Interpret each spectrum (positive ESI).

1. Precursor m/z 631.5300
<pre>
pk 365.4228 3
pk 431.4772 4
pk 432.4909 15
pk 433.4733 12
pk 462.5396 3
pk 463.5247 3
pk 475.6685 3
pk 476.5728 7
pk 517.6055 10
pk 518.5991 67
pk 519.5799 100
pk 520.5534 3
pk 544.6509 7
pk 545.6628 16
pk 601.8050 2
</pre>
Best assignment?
Likely inorganic or metal-containing ion. Elutes at 36.6 min.

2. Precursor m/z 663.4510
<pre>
pk 184.0733 2
pk 439.2027 16 C26H32O4P+
pk 495.2649 100 C30H40O4P+
pk 551.3282 80 C34H48O4P+
pk 607.3926 27 C38H56O4P+ (C4H8 lost)
pk 663.4604 3 precursor
</pre>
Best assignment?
Likely Tris(2,4-di-tert-butylphenyl)phosphate, CC(C)(C)c1ccc(OP(=O)(Oc2ccc(C(C)(C)C)cc2C(C)(C)C)Oc2ccc(C(C)(C)C)cc2C(C)(C)C)c(C(C)(C)C)c1 (C42H63O4P, [M+H]+). Class: Organic phosphoric acids and derivatives. Elutes at 38.4 min.
Chance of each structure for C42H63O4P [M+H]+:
Tris(2,4-di-tert-butylphenyl)phosphate, CC(C)(C)c1ccc(OP(=O)(Oc2ccc(C(C)(C)C)cc2C(C)(C)C)Oc2ccc(C(C)(C)C)cc2C(C)(C)C)c(C(C)(C)C)c1 80%
tris(3,5-ditert-butylphenyl) phosphate, CC(C)(C)c1cc(OP(=O)(Oc2cc(C(C)(C)C)cc(C(C)(C)C)c2)Oc2cc(C(C)(C)C)cc(C(C)(C)C)c2)cc(C(C)(C)C)c1 4%
none of these 16%

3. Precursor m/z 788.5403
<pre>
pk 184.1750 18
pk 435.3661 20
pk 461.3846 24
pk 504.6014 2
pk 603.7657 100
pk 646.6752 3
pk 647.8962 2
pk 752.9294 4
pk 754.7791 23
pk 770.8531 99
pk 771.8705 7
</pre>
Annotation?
Ion formula probably C42H79NO10P+. Much of the strong signal is not assigned to this ion. Elutes at 39.0 min.

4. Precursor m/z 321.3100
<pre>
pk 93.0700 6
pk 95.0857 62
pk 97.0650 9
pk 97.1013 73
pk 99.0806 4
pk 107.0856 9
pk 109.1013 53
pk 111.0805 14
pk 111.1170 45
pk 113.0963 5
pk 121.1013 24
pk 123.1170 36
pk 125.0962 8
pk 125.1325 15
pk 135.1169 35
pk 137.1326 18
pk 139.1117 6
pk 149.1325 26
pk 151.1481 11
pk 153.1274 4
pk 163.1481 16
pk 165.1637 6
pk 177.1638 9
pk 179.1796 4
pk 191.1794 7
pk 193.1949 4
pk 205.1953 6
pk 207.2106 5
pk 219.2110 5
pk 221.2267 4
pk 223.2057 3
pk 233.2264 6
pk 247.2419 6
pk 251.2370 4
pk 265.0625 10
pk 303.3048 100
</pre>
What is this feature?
Low-mass fragments fit 121.1013 C9H13+, 113.0963 C7H13O+, 111.1170 C8H15+, 109.1013 C8H13+, 107.0856 C8H11+, 97.1013 C7H13+, 97.0650 C6H9O+, 95.0857 C7H11+, 93.0700 C7H9+. No formula scored well. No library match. Elutes at 39.3 min.

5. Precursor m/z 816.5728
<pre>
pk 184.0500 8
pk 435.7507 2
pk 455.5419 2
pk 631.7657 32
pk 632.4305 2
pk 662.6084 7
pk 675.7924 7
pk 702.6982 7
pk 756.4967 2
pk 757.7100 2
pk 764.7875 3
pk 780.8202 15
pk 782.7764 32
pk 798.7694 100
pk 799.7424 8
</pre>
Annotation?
Ion formula probably C44H83NO10P+. Much of the strong signal is not assigned to this ion. Elutes at 39.6 min.

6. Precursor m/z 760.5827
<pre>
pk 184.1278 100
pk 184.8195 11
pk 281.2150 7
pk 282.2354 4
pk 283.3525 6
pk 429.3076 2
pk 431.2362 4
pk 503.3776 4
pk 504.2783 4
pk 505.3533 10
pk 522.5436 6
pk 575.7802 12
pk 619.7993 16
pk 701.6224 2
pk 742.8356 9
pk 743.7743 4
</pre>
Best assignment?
Ion formula probably C42H83NO8P+. A better scan would help confirm this. Much of the strong signal is not assigned to this ion. Elutes at 41.1 min.

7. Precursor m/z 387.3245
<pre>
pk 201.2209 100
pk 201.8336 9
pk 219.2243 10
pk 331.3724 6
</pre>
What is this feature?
Formula candidates: C26H43O2+ (47% of fragment height). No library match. Elutes at 41.3 min.

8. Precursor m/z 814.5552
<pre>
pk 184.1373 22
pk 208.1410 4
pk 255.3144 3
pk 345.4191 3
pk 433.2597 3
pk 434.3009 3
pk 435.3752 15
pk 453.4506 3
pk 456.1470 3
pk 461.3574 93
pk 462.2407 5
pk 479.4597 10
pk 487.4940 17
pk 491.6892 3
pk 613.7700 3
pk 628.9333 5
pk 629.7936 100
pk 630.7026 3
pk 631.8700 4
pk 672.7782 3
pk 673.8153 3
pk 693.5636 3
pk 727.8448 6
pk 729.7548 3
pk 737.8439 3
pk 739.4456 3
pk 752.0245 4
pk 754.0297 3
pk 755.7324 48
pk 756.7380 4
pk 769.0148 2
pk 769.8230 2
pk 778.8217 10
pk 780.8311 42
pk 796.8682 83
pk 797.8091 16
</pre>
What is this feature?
Ion formula probably C42H82NNaO10P+. Much of the strong signal is not assigned to this ion. Elutes at 41.6 min.

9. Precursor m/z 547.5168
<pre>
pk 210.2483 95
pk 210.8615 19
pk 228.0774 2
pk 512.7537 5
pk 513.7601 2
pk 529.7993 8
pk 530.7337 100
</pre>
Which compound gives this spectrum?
Likely inorganic or metal-containing ion. Elutes at 42.7 min.

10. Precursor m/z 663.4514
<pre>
pk 184.0731 13
pk 185.0772 3
pk 439.2027 12 C26H32O4P+
pk 495.2651 100 C30H40O4P+
pk 551.3286 77 C34H48O4P+
pk 607.3910 28 C38H56O4P+ (C4H8 lost)
</pre>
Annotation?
Likely Tris(2,4-di-tert-butylphenyl)phosphate, CC(C)(C)c1ccc(OP(=O)(Oc2ccc(C(C)(C)C)cc2C(C)(C)C)Oc2ccc(C(C)(C)C)cc2C(C)(C)C)c(C(C)(C)C)c1 (C42H63O4P, [M+H]+). Class: Organic phosphoric acids and derivatives. Elutes at 42.8 min.
Chance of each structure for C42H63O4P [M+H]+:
Tris(2,4-di-tert-butylphenyl)phosphate, CC(C)(C)c1ccc(OP(=O)(Oc2ccc(C(C)(C)C)cc2C(C)(C)C)Oc2ccc(C(C)(C)C)cc2C(C)(C)C)c(C(C)(C)C)c1 80%
tris(3,5-ditert-butylphenyl) phosphate, CC(C)(C)c1cc(OP(=O)(Oc2cc(C(C)(C)C)cc(C(C)(C)C)c2)Oc2cc(C(C)(C)C)cc(C(C)(C)C)c2)cc(C(C)(C)C)c1 4%
none of these 16%

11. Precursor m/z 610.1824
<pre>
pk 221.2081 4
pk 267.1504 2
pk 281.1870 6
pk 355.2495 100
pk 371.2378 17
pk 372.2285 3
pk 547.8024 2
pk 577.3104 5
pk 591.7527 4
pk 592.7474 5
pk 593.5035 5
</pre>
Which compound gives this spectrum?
Likely siloxane background ion. A better scan would help confirm this. Elutes at 42.9 min.

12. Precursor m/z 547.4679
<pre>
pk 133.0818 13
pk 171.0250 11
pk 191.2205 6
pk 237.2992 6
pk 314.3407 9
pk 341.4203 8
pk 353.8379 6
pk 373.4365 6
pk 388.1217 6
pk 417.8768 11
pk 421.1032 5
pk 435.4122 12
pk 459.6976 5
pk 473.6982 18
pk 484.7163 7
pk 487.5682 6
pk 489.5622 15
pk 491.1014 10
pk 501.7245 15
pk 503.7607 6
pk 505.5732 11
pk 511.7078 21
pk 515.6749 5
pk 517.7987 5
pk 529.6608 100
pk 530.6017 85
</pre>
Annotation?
The ion is C35H63O4+. A better scan would help confirm this. Elutes at 43.7 min.

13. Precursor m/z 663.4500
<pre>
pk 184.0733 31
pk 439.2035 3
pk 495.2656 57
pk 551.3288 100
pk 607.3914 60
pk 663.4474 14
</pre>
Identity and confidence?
Losses from the precursor: C4H8 to 607.3914. Formula candidates: C42H64O4P+ (100% of fragment height). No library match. Elutes at 44.8 min.

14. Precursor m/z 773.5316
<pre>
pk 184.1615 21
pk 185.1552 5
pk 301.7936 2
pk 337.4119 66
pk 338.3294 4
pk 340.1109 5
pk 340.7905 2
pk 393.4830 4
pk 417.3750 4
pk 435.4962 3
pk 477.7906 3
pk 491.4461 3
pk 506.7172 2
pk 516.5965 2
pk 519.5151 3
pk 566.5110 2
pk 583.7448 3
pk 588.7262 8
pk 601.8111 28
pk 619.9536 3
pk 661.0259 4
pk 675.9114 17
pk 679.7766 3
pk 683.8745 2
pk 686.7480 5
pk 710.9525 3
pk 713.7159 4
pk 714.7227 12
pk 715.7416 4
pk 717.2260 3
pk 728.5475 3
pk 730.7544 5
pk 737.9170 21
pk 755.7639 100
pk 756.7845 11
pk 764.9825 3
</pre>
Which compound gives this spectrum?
Ion formula probably C42H78O10P+. This ion alone may not settle the call. Much of the strong signal is not assigned to this ion. Elutes at 45.7 min.

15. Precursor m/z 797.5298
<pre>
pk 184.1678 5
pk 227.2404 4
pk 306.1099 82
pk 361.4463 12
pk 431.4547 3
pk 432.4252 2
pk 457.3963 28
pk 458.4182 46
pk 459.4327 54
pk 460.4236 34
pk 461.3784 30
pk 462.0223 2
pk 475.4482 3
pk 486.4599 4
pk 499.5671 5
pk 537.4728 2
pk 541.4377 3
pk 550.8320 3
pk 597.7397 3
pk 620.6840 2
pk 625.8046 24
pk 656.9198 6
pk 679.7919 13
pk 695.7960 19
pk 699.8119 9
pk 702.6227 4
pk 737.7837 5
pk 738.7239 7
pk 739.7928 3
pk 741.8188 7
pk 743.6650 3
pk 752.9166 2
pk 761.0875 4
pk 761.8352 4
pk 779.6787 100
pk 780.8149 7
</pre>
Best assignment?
Ion formula probably C44H78O10P+. This ion alone may not settle the call. Elutes at 46.3 min.

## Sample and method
Source: Homo sapiens
Instrument: LTQ Orbitrap Velos
Time: 12 h
Material: primary human airway epithelial cells
Treatment: icMERS-CoV infection
Method: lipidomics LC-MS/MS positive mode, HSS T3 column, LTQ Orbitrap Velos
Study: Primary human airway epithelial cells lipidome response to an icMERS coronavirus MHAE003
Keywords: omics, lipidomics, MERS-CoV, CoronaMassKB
